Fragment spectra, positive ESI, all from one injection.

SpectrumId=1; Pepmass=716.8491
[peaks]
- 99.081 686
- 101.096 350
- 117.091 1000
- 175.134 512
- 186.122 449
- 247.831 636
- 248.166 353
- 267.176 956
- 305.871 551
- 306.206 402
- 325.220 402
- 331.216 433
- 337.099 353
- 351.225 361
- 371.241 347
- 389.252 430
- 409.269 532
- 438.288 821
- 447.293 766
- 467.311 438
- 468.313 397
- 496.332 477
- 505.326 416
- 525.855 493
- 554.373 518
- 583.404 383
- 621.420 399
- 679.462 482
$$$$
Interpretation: By mass alone: 99.081 C6H11O+. Retention 10.9 min.

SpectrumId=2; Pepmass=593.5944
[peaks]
- 90.977 35
- 120.991 24
- 170.903 31
- 255.062 22
- 282.279 56 (C18H36NO+)
- 291.978 24
- 309.326 127 (C20H41N2+)
- 310.129 22
- 310.311 1000 (C20H40NO+)
- 311.315 149
- 312.325 24
- 327.338 116 (C20H43N2O+)
- 328.339 37
- 454.982 22
- 590.051 38
- 590.435 26
- 593.596 428 (C38H77N2O2+ precursor)
$$$$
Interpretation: [M+H]+ of C38H76N2O2; a weak lead is CCCCCCCCCCCCCCCCCC(=O)NCCNC(=O)CCCCCCCCCCCCCCCCC or something close to it. A better scan would help confirm this. Confidence 0.61. Retention 10.9 min.
Ranked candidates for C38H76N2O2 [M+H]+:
CCCCCCCCCCCCCCCCCC(=O)NCCNC(=O)CCCCCCCCCCCCCCCCC (61%)
CC(C)CCCCCCCCCCCCCCC(=O)NCCNC(=O)CCCCCCCCCCCCCCC(C)C (4%)
none of these (35%)

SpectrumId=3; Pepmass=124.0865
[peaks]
- 83.060 8 (C4H7N2+)
- 97.073 6
- 124.087 1000 (C6H10N3+ precursor)
$$$$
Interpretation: The ion is C6H10N3+. A better scan would help confirm this. Confidence 0.97. Retention 11.0 min.

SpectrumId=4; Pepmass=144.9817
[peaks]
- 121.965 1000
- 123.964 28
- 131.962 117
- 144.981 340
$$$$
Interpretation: Reads as inorganic or metal-containing ion. Confidence 0.80. Retention 11.0 min.

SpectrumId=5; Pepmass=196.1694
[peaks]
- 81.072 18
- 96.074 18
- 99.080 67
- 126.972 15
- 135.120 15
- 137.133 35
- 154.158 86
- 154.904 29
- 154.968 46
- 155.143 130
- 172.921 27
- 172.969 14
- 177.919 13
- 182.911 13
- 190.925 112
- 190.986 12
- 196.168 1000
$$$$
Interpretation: Tentative composition C12H22NO+. Retention 11.1 min.

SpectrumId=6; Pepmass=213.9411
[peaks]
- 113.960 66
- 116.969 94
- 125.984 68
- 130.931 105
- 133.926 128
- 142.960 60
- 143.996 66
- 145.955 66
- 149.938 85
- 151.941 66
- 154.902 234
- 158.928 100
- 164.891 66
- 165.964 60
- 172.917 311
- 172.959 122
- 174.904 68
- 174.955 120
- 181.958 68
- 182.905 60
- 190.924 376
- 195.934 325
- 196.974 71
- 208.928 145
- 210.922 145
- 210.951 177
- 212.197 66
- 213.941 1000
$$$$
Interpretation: Reads as inorganic or metal-containing ion. Confidence 0.65. Retention 11.1 min.

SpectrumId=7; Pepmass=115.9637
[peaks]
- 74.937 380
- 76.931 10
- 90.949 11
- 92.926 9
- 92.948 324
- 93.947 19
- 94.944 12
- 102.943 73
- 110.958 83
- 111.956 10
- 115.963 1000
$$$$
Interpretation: Reads as inorganic or metal-containing ion. Confidence 0.80. Retention 11.1 min.

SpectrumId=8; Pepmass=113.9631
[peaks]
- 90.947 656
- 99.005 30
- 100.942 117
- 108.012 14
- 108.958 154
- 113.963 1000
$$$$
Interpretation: Reads as inorganic or metal-containing ion. Confidence 0.80. Retention 11.1 min.

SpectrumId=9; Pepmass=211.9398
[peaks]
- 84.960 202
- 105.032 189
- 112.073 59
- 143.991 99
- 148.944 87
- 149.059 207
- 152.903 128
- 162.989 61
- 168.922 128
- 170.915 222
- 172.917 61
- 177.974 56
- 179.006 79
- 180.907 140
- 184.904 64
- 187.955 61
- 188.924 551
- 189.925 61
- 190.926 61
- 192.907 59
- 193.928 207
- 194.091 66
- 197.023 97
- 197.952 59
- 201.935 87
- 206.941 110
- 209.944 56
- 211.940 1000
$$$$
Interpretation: Reads as inorganic or metal-containing ion. Confidence 0.65. Retention 11.1 min.

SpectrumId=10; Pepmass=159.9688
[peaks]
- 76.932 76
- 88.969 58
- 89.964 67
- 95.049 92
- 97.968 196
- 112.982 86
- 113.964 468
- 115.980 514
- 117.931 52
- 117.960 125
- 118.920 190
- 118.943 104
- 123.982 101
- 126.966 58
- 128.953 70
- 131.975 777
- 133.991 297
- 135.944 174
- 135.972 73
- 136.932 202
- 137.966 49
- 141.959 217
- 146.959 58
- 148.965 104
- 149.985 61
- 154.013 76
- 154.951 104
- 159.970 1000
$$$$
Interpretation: Reads as inorganic or metal-containing ion. Confidence 0.80. Retention 11.1 min.

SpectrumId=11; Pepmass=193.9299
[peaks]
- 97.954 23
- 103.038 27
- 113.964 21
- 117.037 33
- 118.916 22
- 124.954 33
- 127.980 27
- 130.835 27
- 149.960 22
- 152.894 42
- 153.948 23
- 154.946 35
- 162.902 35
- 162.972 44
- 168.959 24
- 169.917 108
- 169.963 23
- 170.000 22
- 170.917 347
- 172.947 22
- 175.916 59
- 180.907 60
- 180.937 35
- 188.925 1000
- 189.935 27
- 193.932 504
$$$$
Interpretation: Reads as inorganic or metal-containing ion. Confidence 0.80. Retention 11.2 min.

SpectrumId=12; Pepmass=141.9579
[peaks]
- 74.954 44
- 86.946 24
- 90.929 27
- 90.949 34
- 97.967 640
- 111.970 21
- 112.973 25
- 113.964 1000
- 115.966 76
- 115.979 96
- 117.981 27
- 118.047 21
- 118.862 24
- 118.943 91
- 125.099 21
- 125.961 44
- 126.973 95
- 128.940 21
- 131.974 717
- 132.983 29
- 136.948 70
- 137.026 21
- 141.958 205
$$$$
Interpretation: Reads as inorganic or metal-containing ion. Confidence 0.80. Retention 11.2 min.

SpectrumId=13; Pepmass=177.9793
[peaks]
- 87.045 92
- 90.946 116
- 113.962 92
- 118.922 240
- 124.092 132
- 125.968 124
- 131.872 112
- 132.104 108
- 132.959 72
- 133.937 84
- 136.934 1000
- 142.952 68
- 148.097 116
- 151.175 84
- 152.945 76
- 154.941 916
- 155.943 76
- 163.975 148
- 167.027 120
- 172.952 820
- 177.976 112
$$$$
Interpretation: Reads as inorganic or metal-containing ion. Confidence 0.80. Retention 11.2 min.

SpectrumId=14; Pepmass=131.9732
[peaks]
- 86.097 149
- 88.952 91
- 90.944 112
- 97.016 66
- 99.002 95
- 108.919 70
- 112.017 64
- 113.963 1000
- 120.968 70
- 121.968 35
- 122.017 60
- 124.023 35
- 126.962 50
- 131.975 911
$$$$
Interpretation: Reads as inorganic or metal-containing ion. Confidence 0.80. Retention 11.2 min.

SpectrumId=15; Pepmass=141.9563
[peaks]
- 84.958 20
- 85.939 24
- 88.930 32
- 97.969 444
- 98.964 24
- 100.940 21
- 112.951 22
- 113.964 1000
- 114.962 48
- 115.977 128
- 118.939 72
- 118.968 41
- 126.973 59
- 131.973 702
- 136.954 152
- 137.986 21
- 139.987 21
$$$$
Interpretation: Reads as inorganic or metal-containing ion. Confidence 0.80. Retention 11.2 min.

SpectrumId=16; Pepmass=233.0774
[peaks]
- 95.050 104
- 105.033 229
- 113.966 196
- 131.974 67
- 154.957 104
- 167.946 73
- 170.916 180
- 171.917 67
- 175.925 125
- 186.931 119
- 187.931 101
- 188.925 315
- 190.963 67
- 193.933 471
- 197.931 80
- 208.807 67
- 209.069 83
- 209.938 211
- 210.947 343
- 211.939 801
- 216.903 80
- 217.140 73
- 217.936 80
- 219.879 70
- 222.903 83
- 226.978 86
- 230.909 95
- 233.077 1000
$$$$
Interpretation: Tentative composition C11H14NaO4+. This ion alone may not settle the call. Much of the strong signal is not assigned to this ion. Retention 11.3 min.

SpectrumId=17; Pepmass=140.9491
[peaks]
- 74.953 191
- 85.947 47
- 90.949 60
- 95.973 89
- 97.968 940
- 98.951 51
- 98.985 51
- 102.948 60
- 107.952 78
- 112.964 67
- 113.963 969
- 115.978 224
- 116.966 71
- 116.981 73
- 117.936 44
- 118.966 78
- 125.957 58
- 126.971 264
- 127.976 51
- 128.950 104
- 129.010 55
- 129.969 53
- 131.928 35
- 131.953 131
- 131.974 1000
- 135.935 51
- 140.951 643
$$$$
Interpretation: Reads as inorganic or metal-containing ion. Confidence 0.80. Retention 11.3 min.

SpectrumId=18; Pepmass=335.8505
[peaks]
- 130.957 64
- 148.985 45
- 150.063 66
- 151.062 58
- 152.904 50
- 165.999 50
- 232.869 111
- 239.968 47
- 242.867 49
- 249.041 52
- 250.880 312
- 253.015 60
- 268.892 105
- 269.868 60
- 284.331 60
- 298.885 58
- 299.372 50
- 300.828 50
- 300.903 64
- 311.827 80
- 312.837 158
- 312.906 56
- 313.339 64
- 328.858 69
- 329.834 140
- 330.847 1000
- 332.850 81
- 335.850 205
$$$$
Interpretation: Reads as inorganic or metal-containing ion. Confidence 0.65. Retention 11.3 min.

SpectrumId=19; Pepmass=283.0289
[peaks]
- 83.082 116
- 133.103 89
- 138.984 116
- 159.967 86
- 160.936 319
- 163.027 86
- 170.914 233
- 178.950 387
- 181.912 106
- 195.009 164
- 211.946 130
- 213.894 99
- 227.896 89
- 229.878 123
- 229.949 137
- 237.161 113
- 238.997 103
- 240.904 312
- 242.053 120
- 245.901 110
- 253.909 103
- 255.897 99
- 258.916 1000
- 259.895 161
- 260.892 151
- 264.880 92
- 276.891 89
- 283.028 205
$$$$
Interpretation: Reads as inorganic or metal-containing ion. Confidence 0.65. Retention 11.3 min.

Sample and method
Organism or sample type: Homo sapiens
Mass spectrometer: maXis
Preparation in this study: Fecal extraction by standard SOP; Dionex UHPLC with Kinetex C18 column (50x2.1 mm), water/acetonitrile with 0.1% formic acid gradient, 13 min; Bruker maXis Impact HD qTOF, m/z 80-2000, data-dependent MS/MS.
Material: feces
Project: Danone fermentation study
Tags: fecal, fermentation, fermented foods
